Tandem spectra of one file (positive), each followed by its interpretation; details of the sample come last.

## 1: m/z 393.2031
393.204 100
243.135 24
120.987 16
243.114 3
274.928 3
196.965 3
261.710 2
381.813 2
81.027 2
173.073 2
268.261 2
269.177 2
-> Tentative composition C21H25N6O2+. RT 293 s.
Candidates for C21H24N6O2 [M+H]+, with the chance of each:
  0.14 CC(=O)Nc1cccc(Nc2ncnc(NCCOc3ccc(C)cc3)n2)c1C
  0.04 CC(=O)Nc1cccc(Nc2ncnc(NCCOc3cccc(C)c3)n2)c1C
  0.82 not listed
Peaks:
  m/z 243.114 C14H15N2O2+
  m/z 243.135 C12H15N6+
  m/z 269.177 C16H21N4+
  m/z 393.204 C21H25N6O2+ (precursor)

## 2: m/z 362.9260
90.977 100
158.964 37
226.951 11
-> Probably not a sample metabolite as such: salt cluster ion, C5H5O10Na6+. RT 303 s.

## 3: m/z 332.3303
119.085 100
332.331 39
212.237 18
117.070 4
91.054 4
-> [M]+ of C23H42N; probably dodecyl-[(4-ethylphenyl)methyl]-dimethylazanium, CCCCCCCCCCCC[N+](C)(C)Cc1ccc(CC)cc1 or a near isomer. Class: Benzene and substituted derivatives. RT 320 s.
Candidates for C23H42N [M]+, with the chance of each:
  0.72 dodecyl-[(4-ethylphenyl)methyl]-dimethylazanium, CCCCCCCCCCCC[N+](C)(C)Cc1ccc(CC)cc1
  0.28 not listed
Peaks:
  m/z 117.070 C9H9+
  m/z 119.085 C9H11+
  m/z 212.237 C14H30N+
  m/z 332.331 C23H42N+ (precursor)

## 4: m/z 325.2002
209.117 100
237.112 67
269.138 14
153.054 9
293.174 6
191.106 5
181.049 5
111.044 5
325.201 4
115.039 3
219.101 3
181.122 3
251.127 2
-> C18H29O5+; most likely C18H28O5 as [M+H]+. No structure assigned. RT 292 s.
Peaks:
  m/z 111.044 C6H7O2+
  m/z 153.054 C8H9O3+
  m/z 181.049 C9H9O4+
  m/z 191.106 C12H15O2+
  m/z 209.117 C12H17O3+
  m/z 237.112 C13H17O4+ (C5H12O lost)
  m/z 269.138 C14H21O5+ (C4H8 lost)
  m/z 293.174 C17H25O4+ (CH4O lost)
  m/z 325.201 C18H29O5+ (precursor)

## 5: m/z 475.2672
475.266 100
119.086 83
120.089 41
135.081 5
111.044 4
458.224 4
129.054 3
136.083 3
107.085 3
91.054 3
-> C25H40NaO7+; most likely C25H40O7 as [M+Na]+. No structure assigned. Another ion of the same compound would help confirm this. RT 298 s.
Peaks:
  m/z 111.044 C6H7O2+
  m/z 119.086 C9H11+
  m/z 135.081 C9H11O+
  m/z 475.266 C25H40NaO7+ (precursor)

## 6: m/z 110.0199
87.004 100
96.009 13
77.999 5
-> Probably not a sample metabolite as such: magnesium adduct ion, MgC2H4N3O+. RT 331 s.

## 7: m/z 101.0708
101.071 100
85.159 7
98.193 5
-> Tentative composition C4H9N2O+. This scan alone may not settle the call. RT 332 s.

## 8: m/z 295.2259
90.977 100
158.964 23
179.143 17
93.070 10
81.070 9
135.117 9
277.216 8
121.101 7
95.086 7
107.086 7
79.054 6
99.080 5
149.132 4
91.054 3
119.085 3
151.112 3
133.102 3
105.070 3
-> C18H31O3+; most likely C18H30O3 as [M+H]+. No structure assigned. Much of the strong signal is not assigned to this ion. RT 315 s.

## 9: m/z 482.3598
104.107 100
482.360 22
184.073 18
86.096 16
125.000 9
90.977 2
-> Likely the lipid LPC O-16:0 (C24H52NO6P, [M+H]+). RT 309 s.
Peaks:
  m/z 86.096 C5H12N+
  m/z 104.107 C5H14NO+
  m/z 125.000 C2H6O4P+
  m/z 184.073 C5H15NO4P+
  m/z 482.360 C24H53NO6P+ (precursor)

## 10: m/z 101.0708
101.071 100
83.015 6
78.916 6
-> Tentative composition C4H9N2O+. This scan alone may not settle the call. RT 304 s.

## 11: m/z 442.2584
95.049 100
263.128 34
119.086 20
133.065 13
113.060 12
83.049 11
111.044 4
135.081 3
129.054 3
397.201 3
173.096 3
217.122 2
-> Tentative composition C26H36NO5+. This scan alone may not settle the call. RT 329 s.
Peaks:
  m/z 83.049 C5H7O+
  m/z 95.049 C6H7O+
  m/z 113.060 C6H9O2+
  m/z 119.086 C9H11+
  m/z 133.065 C9H9O+
  m/z 263.128 C15H19O4+

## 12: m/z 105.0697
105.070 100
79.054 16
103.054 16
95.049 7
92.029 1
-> Ion formula C8H9+; adduct and structure open. RT 307 s.

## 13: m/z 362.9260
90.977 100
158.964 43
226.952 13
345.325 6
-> Probably not a sample metabolite as such: salt cluster ion, C5H5O10Na6+. RT 328 s.

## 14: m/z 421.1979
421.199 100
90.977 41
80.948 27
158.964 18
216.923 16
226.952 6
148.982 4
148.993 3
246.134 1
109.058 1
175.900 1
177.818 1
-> Ion formula C24H30NaO5+; adduct and structure open. Another ion of the same compound would help confirm this. Much of the strong signal is not assigned to this ion. RT 303 s.

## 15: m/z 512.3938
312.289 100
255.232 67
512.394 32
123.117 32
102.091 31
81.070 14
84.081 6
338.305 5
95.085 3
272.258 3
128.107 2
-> C29H54NO6+; most likely C29H53NO6 as [M+H]+. No structure assigned. RT 317 s.
Candidates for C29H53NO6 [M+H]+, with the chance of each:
  0.17 CCCCCCCCCCCCCC(=O)OCCN1C(C)(C)CC(OC(=O)CCC(=O)O)CC1(C)C (in silico)
  0.83 not listed
Peaks:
  m/z 81.070 C6H9+
  m/z 84.081 C5H10N+
  m/z 102.091 C5H12NO+
  m/z 123.117 C9H15+
  m/z 255.232 C16H31O2+
  m/z 312.289 C19H38NO2+
  m/z 338.305 C21H40NO2+
  m/z 512.394 C29H54NO6+ (precursor)

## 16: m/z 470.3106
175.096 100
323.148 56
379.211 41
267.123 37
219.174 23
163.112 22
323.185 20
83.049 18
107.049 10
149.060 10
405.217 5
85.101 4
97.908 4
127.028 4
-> C25H44NO7+; most likely C25H40O7 as [M+NH4]+. No structure assigned. RT 299 s.
Candidates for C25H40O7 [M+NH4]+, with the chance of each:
  0.20 CCC(=O)OCC(CO)(CO)COC(=O)CCc1cc(C(C)(C)C)c(O)c(C(C)(C)C)c1 (in silico)
  0.80 not listed
Peaks:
  m/z 83.049 C5H7O+
  m/z 85.101 C6H13+
  m/z 107.049 C7H7O+
  m/z 149.060 C9H9O2+
  m/z 163.112 C11H15O+
  m/z 175.096 C8H15O4+
  m/z 219.174 C15H23O+
  m/z 267.123 C14H19O5+
  m/z 323.185 C18H27O5+

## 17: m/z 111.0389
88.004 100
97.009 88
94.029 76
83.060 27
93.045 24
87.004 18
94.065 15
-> Unassigned. RT 303 s.

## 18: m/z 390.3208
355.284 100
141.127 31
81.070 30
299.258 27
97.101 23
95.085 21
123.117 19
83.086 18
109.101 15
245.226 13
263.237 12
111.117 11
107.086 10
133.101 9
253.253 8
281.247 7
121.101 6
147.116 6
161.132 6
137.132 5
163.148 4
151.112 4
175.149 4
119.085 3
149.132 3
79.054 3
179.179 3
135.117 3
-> Likely the lipid MG 18:1;O (C21H40O5, [M+NH4]+). RT 325 s.
Peaks:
  m/z 81.070 C6H9+
  m/z 83.086 C6H11+
  m/z 95.085 C7H11+
  m/z 97.101 C7H13+
  m/z 107.086 C8H11+
  m/z 109.101 C8H13+
  m/z 111.117 C8H15+
  m/z 121.101 C9H13+
  m/z 123.117 C9H15+
  m/z 133.101 C10H13+
  m/z 137.132 C10H17+
  m/z 141.127 C9H17O+
  m/z 147.116 C11H15+
  m/z 161.132 C12H17+
  m/z 245.226 C18H29+
  m/z 253.253 C17H33O+
  m/z 263.237 C18H31O+
  m/z 281.247 C18H33O2+
  m/z 299.258 C18H35O3+ (C3H9NO2 lost)
  m/z 355.284 C21H39O4+ (H2O + NH3 lost)

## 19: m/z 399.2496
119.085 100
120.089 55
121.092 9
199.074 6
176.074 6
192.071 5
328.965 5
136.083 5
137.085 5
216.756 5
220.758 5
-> [M+H]+ of C18H39O7P, probably Tri(butoxyethyl)phosphate, CCCCOCCOP(=O)(OCCOCCCC)OCCOCCCC. This scan alone may not settle the call. RT 320 s.
Candidates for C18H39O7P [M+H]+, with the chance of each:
  0.88 Tri(butoxyethyl)phosphate, CCCCOCCOP(=O)(OCCOCCCC)OCCOCCCC
  0.12 not listed
Peaks:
  m/z 119.085 C9H11+
  m/z 199.074 C6H16O5P+

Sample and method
Sample origin: Homo sapiens
Mass spectrometer: Q Exactive
Study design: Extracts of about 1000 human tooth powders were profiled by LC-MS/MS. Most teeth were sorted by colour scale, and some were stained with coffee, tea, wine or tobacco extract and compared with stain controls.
Material: tooth powder
Clinical group: no disease reported
Extract: methanol-water (1:1)
Method: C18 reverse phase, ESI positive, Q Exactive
Study: phase2 1000 teeth
Tags: Teeth, Stains
